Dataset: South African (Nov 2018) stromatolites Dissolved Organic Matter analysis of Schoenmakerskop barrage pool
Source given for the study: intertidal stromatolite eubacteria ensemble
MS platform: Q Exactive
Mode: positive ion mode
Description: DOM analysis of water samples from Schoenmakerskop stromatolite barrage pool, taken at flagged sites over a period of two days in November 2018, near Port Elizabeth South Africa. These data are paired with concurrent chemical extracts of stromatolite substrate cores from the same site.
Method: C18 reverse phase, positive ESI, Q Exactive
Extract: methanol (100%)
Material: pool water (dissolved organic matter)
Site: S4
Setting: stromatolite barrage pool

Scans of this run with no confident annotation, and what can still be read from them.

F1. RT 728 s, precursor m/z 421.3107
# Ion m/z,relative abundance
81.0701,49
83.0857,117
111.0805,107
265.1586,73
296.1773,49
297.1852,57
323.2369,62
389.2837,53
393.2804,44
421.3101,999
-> Best ion formula, uncertain: C29H41O2+.
Fragment ions: 421.3101 precursor | 389.2837 C28H37O+ loss of CH4O | 323.2369 C23H31O+ loss of C6H10O | 297.1852 C20H25O2+ | 296.1773 C20H24O2+• | 265.1586 C19H21O+ | 111.0805 C7H11O+ | 83.0857 C6H11+ | 81.0701 C6H9+
Candidates, with the chance of each: COC1C2=CC(=O)CCC2(C)C2CCC3(C)C(=C2C1O)C(O)CC3C(C)C=CC(C)C(C)C as [M+H-2H2O]+ (0.22) | COC1C=C2C=CC3=C4C(=O)CC(C(C)C=CC(C)C(C)C)C4(C)CCC3(O)C2(C)CC1 as [M+H-H2O]+ (0.09) | something else (0.69)

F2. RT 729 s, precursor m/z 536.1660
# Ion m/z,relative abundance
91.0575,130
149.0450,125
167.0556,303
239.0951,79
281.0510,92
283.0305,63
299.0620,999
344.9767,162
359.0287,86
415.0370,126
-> Likely siloxane background ion.

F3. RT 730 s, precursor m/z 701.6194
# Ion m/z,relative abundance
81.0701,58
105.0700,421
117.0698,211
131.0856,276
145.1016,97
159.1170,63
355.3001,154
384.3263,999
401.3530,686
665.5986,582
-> Tentatively CCCCCCC(O)CCCCCCCCCCC(=O)NCc1cccc(CNC(=O)CCCCCCCCCCC(O)CCCCCC)c1 or a related isomer (C44H80N2O4, [M+H]+). Class: Fatty Acyls.
Fragment ions: 665.5986 C44H77N2O2+ loss of 2 H2O | 401.3530 C26H45N2O+ | 384.3263 C26H42NO+ | 355.3001 C25H39O+ | 159.1170 C12H15+ | 145.1016 C11H13+ | 131.0856 C10H11+ | 117.0698 C9H9+ | 105.0700 C8H9+ | 81.0701 C6H9+
Candidates for C44H80N2O4 [M+H]+, with the chance of each: CCCCCCC(O)CCCCCCCCCCC(=O)NCc1cccc(CNC(=O)CCCCCCCCCCC(O)CCCCCC)c1 (0.52) | something else (0.48)
